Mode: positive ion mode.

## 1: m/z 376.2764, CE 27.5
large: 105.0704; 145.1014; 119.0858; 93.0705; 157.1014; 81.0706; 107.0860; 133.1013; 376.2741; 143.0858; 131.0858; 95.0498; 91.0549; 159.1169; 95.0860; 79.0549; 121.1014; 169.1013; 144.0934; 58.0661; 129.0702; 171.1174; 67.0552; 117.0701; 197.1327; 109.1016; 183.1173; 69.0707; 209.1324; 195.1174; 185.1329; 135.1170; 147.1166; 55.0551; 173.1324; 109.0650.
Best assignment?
Low-mass fragments fit 171.1174 C13H15+, 169.1013 C13H13+, 159.1169 C12H15+, 157.1014 C12H13+, 145.1014 C11H13+, 143.0858 C11H11+, 135.1170 C10H15+, 133.1013 C10H13+, 131.0858 C10H11+, 129.0702 C10H9+, 121.1014 C9H13+, 119.0858 C9H11+, 117.0701 C9H9+, 109.1016 C8H13+, 109.0650 C7H9O+, 107.0860 C8H11+, 105.0704 C8H9+, 95.0860 C7H11+, 95.0498 C6H7O+, 93.0705 C7H9+, 91.0549 C7H7+, 79.0549 C6H7+. Commonly read as 91.0549 (benzyl or tropylium), though other structures fit.

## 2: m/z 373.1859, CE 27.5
large: 147.1170 [C11H15+]; 81.0706 [C6H9+]; 165.1276 [C11H17O+]; 81.0342 [C5H5O+]; 105.0704 [C8H9+]; 119.0859 [C9H11+]; 123.1171 [C9H15+]; 69.0343 [C4H5O+]; 67.0551 [C5H7+]; 91.0548 [C7H7+]; 121.1015 [C9H13+]; 85.0291 [C4H5O2+]; 79.0550 [C6H7+]; 109.0289 [C6H5O2+]; 127.0393 [C6H7O3+]; 69.0707 [C5H9+]; 107.0861 [C8H11+]; 93.0706 [C7H9+]; 95.0861 [C7H11+]; 153.0548 [C8H9O3+]; 97.0288 [C5H5O2+]; 229.1436 [C12H21O4+]; 99.0446 [C5H7O2+]; 55.0552 [C4H7+]; 183.1380 [C11H19O2+]; 97.0655 [C6H9O+]. small: 83.0862 [C6H11+]; 83.0499 [C5H7O+]; 71.0499 [C4H7O+]; 70.0661; 85.0653 [C5H9O+]; 109.0652 [C7H9O+]; 213.0554; 53.0396 [C4H5+]; 193.1213; 355.2355.
Identity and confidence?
Tentative composition C18H29O8+.

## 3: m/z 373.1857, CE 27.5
large: 147.1169 [C11H15+]; 81.0706 [C6H9+]; 165.1277 [C11H17O+]; 81.0342 [C5H5O+]; 105.0704 [C8H9+]; 119.0858 [C9H11+]; 67.0551 [C5H7+]; 123.1171 [C9H15+]; 69.0343 [C4H5O+]; 91.0548 [C7H7+]; 121.1014 [C9H13+]; 95.0861 [C7H11+]; 153.0547 [C8H9O3+]; 79.0550 [C6H7+]; 127.0393 [C6H7O3+]; 109.0288 [C6H5O2+]; 93.0705 [C7H9+]; 69.0707 [C5H9+]; 85.0292 [C4H5O2+]; 55.0551 [C4H7+]; 107.0859 [C8H11+]; 229.1430; 97.0286 [C5H5O2+]. small: 109.1019 [C8H13+]; 97.0653 [C6H9O+]; 83.0863 [C6H11+]; 183.1384 [C11H19O2+]; 99.0445 [C5H7O2+]; 57.0343 [C3H5O+]; 53.0395 [C4H5+]; 71.0499 [C4H7O+]; 193.1228 [C12H17O2+]; 109.0652 [C7H9O+]; 95.0497 [C6H7O+]; 85.0655 [C5H9O+]; 133.1015 [C10H13+].
What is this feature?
Tentative composition C18H29O8+.

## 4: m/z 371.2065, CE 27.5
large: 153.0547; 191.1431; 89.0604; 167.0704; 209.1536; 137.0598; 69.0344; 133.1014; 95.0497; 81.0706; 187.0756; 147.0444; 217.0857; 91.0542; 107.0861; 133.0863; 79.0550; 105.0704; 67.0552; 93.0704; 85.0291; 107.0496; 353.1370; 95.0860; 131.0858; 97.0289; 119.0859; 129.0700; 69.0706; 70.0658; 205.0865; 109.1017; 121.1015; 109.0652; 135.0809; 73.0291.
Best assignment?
Precursor loses C6H10O5 to 209.1536, C6H12O6 to 191.1431. Low-mass fragments fit 153.0547 C8H9O3+, 135.0809 C9H11O+, 133.1014 C10H13+, 133.0863 C6H13O3+, 131.0858 C10H11+, 129.0700 C10H9+, 121.1015 C9H13+, 119.0859 C9H11+, 109.1017 C8H13+, 109.0652 C7H9O+, 107.0861 C8H11+, 107.0496 C7H7O+, 105.0704 C8H9+, 97.0289 C5H5O2+, 95.0860 C7H11+, 95.0497 C6H7O+, 93.0704 C7H9+, 91.0542 C7H7+, 89.0604 C4H9O2+. Commonly read as 133.0863 (polyethylene glycol unit), 91.0542 (benzyl or tropylium), 89.0604 (polyethylene glycol unit), though other structures fit.

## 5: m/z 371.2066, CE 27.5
large: 95.0497 [C6H7O+]; 167.0706 [C9H11O3+]; 153.0911 [C9H13O2+]; 209.1531; 99.0446 [C5H7O2+]; 175.0757 [C11H11O2+]; 100.1127. small: 187.0758 [C12H11O2+]; 105.0704 [C8H9+]; 85.0291 [C4H5O2+]; 55.0551 [C4H7+]; 107.0496 [C7H7O+]; 72.0815; 133.1017 [C10H13+]; 276.7276; 69.0343 [C4H5O+]; 79.0549 [C6H7+]; 161.0598 [C10H9O2+]; 71.0500 [C4H7O+]; 91.0543 [C7H7+]; 137.0604 [C8H9O2+]; 221.0791; 227.1756; 309.1125; 210.1486; 83.0862 [C6H11+]; 182.1537; 129.0700 [C10H9+]; 119.0858 [C9H11+]; 191.0704 [C11H11O3+]; 341.1386; 153.0553 [C8H9O3+]; 199.0764 [C13H11O2+]; 281.1179; 70.0660; 93.0704.
What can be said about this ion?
Ion C19H31O7+, likely [M+H]+ of C19H30O7; structure open.

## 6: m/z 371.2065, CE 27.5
large: 95.0497 [C6H7O+]; 153.0911 [C9H13O2+]; 209.1539 [C13H21O2+]; 99.0446 [C5H7O2+]. small: 85.0290 [C4H5O2+]; 89.0603 [C4H9O2+]; 191.1432 [C13H19O+]; 133.1013 [C10H13+]; 71.0499; 133.0861; 173.1328; 67.0552; 69.0344.
What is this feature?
Ion C19H31O7+, likely [M+H]+ of C19H30O7; structure open.

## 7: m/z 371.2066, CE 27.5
large: 149.0963 [C10H13O+]; 191.1431 [C13H19O+]; 121.1015 [C9H13+]; 105.0704 [C8H9+]. small: 221.0813; 210.1491; 93.0704 [C7H9+]; 79.0550 [C6H7+]; 182.1543; 107.0496 [C7H7O+]; 121.0651; 95.0497; 70.0660; 100.1126; 109.0651; 85.0291; 354.2386; 337.2133; 91.0540; 123.0808; 111.0447; 119.0856; 69.0342; 150.0999; 72.0816; 209.1520; 100.0762.
Identity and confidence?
Ion C19H31O7+, likely [M+H]+ of C19H30O7; structure open.

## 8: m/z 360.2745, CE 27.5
large: 67.0551 [C5H7+]; 121.1014 [C9H13+]; 173.1178 [C9H17O3+]; 93.0707 [C7H9+]; 71.0502 [C4H7O+]; 107.0862 [C8H11+]; 69.0705 [C5H9+]; 81.0705 [C6H9+]; 109.1013 [C8H13+]; 95.0861 [C7H11+]; 79.0548 [C6H7+]; 153.1276 [C10H17O+]; 275.2014 [C18H27O2+ loss of CH11NO3]; 97.1016 [C7H13+]; 105.0703 [C8H9+]; 189.1124 [C9H17O4+]; 83.0864 [C6H11+]; 91.0549 [C7H7+]; 55.0551 [C4H7+]; 125.0966 [C8H13O+]; 109.0651 [C7H9O+]; 95.0499 [C6H7O+]; 97.0660 [C6H9O+]; 119.0856 [C9H11+]; 137.0952; 133.1015 [C10H13+]; 155.1066 [C9H15O2+]; 333.6820; 107.0922.
What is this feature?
Ion C19H38NO5+, likely [M+NH4]+ of C19H34O5; structure open.

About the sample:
Source given for the study: Pterocarpus macrocarpus
MS platform: Q Exactive
Title: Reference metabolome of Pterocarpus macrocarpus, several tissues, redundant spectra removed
